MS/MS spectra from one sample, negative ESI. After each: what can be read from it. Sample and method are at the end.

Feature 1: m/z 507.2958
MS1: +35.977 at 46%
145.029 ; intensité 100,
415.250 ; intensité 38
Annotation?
Composition C28H43O8-; not identified further. A better scan would help confirm this. Observed at 5.4 min. Collision energy 30.

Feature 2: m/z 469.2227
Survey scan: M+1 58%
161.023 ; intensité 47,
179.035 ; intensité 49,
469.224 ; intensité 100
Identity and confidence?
Ion formula probably C27H33O7-. Observed at 5.4 min. Collision energy 30.

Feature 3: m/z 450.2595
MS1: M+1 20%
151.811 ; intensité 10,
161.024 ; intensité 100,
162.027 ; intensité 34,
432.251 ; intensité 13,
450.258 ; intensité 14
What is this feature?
C25H37O7-; most likely C25H38O7 as [M-H]-. No structure assigned. The selected precursor is its M+1 isotope peak. Observed at 5.5 min. Collision energy 30.

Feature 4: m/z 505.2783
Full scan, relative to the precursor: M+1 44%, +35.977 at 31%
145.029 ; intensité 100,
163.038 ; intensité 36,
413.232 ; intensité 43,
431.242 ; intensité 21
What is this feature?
Ion formula probably C28H41O8-. A better scan would help confirm this. Observed at 5.5 min. Collision energy 30.

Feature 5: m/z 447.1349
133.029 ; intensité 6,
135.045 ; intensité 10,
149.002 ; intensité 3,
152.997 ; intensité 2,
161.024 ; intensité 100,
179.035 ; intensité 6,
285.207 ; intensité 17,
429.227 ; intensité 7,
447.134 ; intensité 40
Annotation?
Ranked ion formulas (unconfirmed): C19H29O8P2-, score 0.56. If right, neutral C19H30O8P2, [M-H]-. Assuming C19H29O8P2-: fragments: 285.207 C16H29O4-, 179.035 C9H7O4-, 161.024 C9H5O3-, 135.045 C8H7O2-. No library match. The spectrum may be mixed. Observed at 5.5 min. Collision energy 30.

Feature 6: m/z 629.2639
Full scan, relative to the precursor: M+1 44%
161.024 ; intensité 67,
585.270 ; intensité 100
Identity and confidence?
Losses from the precursor: CO2 to 585.270. Main product ions: 585.270 C33H37N4O6-, 161.024 C9H5O3-. Ion formula probably C34H37N4O8-. Observed at 5.6 min. Collision energy 30.
Structure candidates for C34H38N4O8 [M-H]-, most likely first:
Brassica napus non-fluorescent chlorophyll catabolite 3, C=CC1=C(C)C(Cc2[nH]c(C3c4[nH]c(Cc5[nH]c(C=O)c(C)c5CCO)c(C)c4C(=O)C3C(=O)O)c(CCC(=O)O)c2C)NC1=O: 0.12
Cittilin A, CCC(C)C1NC(=O)C(N)Cc2ccc(OC)c(c2)-c2cc3cc(c2O)Oc2ccc(cc2)CC(C(=O)O)NC(=O)C(C3)NC1=O: 0.04
other: 0.84

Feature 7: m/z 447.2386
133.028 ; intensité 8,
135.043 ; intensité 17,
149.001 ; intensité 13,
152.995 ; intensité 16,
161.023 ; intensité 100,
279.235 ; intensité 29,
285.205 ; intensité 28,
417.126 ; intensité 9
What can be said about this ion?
Composition C25H35O7-; not identified further. A better scan would help confirm this. The spectrum may be mixed. Observed at 5.6 min. Collision energy 30.

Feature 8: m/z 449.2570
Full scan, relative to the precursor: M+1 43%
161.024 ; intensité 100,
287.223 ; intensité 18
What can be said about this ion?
C25H37O7-; most likely C25H38O7 as [M-H]-. No structure assigned. Observed at 5.6 min. Collision energy 30.
Structure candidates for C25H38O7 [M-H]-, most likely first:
O=C(O)CCCCCCCCC(CCCCCCO)OC(=O)C=Cc1ccc(O)c(O)c1 (in silico): 0.11
other: 0.89

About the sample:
Sample origin: Ipomoea batatas
MS platform: Shimadzu LCMS-9030
Sample: extract: 80% methanol; strain: Jane; method: reversed-phase C18, negative mode, Shimadzu LCMS-9030 qTOF; material: leaves; sample source: leaves Biological Replication; number: 1
Project: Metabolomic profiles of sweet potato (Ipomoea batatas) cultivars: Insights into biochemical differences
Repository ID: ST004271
